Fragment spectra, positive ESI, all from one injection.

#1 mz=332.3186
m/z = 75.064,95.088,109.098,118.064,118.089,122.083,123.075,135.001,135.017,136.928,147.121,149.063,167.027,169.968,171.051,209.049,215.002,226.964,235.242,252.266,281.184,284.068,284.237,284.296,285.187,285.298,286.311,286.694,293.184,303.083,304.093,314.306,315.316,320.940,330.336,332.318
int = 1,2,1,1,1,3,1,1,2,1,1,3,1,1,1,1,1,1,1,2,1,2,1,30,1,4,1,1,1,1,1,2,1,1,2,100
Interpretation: Fragment formulas: 314.306 C19H40NO2+, 284.296 C18H38NO+. Tentative composition C19H42NO3+. Confidence 0.58. RT 224 s.

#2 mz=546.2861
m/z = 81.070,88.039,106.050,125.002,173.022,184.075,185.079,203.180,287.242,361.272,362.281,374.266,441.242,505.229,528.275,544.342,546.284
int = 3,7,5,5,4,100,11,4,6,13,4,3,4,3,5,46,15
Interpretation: Likely the lipid LPS 20:4 (C26H44NO9P, [M+H]+). Confidence 0.89. RT 225 s.

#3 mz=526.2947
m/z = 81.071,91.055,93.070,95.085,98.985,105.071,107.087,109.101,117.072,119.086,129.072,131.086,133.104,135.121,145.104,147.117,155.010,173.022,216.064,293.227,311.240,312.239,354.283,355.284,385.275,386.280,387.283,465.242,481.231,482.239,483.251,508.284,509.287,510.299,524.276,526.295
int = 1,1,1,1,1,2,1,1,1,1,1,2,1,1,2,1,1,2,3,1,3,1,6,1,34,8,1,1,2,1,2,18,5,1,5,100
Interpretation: Precursor loses H2O to 508.284, C2H8NO4P to 385.275. C27H45NO7P+; most likely C27H44NO7P as [M+H]+. No structure assigned. Likely class: Glycerophospholipids. Confidence 0.97. RT 225 s.

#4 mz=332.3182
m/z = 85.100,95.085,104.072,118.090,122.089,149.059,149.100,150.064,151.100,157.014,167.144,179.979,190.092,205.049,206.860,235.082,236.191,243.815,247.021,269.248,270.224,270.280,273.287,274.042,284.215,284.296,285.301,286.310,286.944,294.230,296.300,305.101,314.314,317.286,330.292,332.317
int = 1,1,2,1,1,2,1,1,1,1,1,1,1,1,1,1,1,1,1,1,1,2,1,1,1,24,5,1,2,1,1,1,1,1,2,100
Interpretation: Tentative composition C19H42NO3+. This scan alone may not settle the call. Confidence 0.79. RT 226 s.

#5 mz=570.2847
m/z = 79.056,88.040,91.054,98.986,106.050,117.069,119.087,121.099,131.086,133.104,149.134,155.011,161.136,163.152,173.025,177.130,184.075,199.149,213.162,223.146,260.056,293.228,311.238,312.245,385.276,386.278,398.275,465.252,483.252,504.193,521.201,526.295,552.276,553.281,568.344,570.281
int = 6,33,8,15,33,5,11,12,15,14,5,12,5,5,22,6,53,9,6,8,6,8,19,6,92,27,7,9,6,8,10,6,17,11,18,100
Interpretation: Precursor loses H2O to 552.276. Assigned ions: 184.075 C5H15NO4P+, 88.040 C3H6NO2+. Likely the lipid LPS 22:6 (C28H44NO9P, [M+H]+). Confidence 0.87. RT 227 s.

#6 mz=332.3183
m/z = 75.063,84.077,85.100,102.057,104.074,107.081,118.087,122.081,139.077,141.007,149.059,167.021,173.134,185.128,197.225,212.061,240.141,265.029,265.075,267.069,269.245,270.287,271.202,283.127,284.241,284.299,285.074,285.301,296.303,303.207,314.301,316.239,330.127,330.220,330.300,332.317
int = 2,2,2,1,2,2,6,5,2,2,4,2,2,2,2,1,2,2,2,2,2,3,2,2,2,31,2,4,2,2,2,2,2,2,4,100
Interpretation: Tentative composition C19H42NO3+. This scan alone may not settle the call. RT 227 s.

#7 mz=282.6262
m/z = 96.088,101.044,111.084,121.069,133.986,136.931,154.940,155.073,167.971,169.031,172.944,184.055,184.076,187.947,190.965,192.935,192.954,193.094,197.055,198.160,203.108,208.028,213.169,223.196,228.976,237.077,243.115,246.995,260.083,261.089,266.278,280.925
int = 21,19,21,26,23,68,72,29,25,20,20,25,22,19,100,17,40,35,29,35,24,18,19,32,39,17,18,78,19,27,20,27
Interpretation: Reads as inorganic or metal-containing ion. This scan alone may not settle the call. Confidence 0.57. RT 228 s.

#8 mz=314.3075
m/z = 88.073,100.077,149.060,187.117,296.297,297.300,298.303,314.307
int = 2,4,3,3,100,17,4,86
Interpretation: Precursor loses H2O to 296.297. Tentative composition C19H40NO2+. This scan alone may not settle the call. Confidence 0.75. RT 231 s.

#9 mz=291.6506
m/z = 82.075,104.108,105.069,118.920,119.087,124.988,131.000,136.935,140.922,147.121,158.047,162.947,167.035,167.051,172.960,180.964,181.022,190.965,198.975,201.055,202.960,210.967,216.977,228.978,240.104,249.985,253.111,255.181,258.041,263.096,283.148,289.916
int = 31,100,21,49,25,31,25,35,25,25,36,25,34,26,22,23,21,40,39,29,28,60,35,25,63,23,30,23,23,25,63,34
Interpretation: No formula scored well. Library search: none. RT 231 s.

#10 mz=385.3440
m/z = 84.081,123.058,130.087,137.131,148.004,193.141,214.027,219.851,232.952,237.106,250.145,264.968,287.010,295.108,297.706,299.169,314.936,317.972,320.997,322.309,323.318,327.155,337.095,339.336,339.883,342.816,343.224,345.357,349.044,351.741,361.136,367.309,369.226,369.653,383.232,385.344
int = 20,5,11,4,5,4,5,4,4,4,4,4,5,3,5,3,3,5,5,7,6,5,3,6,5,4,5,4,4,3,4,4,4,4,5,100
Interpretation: Tentative composition C22H45N2O3+. RT 233 s.

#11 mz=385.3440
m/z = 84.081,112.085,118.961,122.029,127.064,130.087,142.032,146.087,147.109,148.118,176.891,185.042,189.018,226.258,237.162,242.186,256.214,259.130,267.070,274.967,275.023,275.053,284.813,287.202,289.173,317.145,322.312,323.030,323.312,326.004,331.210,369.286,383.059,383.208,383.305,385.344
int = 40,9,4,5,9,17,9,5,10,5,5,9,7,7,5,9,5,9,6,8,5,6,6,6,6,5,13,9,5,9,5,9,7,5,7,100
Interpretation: Peaks explained: 322.312 C21H40NO+, 130.087 C6H12NO2+, 84.081 C5H10N+. Tentative composition C22H45N2O3+. RT 233 s.

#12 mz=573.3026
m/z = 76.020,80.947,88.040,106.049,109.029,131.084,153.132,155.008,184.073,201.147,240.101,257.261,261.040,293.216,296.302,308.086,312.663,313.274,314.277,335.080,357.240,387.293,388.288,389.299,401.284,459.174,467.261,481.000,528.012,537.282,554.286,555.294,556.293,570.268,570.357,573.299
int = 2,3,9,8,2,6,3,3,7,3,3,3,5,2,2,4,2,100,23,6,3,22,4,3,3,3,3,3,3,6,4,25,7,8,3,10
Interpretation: Precursor loses H2O to 555.294. Likely the lipid LPI 16:0 (C25H49O12P, [M+H]+). Confidence 0.84. RT 235 s.

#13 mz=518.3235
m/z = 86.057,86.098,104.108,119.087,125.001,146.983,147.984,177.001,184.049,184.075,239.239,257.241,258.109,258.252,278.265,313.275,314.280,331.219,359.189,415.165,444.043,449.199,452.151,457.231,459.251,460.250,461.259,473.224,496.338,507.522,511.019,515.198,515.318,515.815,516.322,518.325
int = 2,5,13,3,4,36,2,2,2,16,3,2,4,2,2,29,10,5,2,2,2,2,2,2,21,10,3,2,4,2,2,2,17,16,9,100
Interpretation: Precursor loses C3H9N to 459.251. Fragment formulas: 459.251 C21H41NaO7P+, 313.275 C19H37O3+, 146.983 C2H5NaO4P+, 104.108 C5H14NO+. Likely the lipid LPC 16:0 (C24H50NO7P, [M+Na]+). Confidence 0.83. RT 237 s.

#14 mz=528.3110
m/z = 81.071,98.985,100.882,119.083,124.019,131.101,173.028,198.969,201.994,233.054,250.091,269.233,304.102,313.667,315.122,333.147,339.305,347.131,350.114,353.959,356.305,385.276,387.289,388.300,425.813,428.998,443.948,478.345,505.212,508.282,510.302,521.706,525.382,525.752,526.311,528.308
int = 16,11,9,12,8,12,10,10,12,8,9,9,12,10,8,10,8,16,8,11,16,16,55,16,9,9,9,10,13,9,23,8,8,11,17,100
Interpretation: Precursor loses H2O to 510.302. Main product ions: 510.302 C27H45NO6P+, 387.289 C25H39O3+. Tentative composition C27H47NO7P+. RT 238 s.

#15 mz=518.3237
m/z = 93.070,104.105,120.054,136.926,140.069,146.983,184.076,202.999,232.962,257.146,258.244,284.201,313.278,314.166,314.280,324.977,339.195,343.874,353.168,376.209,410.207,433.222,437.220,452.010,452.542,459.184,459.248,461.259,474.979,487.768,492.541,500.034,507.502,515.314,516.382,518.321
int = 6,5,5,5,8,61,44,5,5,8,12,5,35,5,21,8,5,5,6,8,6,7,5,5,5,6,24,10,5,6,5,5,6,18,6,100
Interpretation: Peaks explained: 459.248 C21H41NaO7P+, 258.244 C15H32NO2+, 146.983 C2H5NaO4P+, 140.069 C5H11NNaO2+. Tentatively the lipid LPC 16:0 (C24H50NO7P, [M+Na]+). Confidence 0.58. RT 239 s.

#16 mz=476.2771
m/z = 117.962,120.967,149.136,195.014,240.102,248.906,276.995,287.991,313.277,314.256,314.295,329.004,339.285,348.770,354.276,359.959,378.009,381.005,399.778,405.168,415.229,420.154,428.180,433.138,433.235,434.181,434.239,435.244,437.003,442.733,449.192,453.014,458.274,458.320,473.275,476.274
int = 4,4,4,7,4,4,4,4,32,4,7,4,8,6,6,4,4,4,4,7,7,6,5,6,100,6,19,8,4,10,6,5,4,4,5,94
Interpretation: Tentatively the lipid LPE 16:0 (C21H44NO7P, [M+Na]+). Confidence 0.60. RT 242 s.

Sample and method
Organism or sample type: Mus musculus
MS platform: Bruker impact HD (Q-TOF)
Time: embryonic day 17.5
Material: fetal brain
Project: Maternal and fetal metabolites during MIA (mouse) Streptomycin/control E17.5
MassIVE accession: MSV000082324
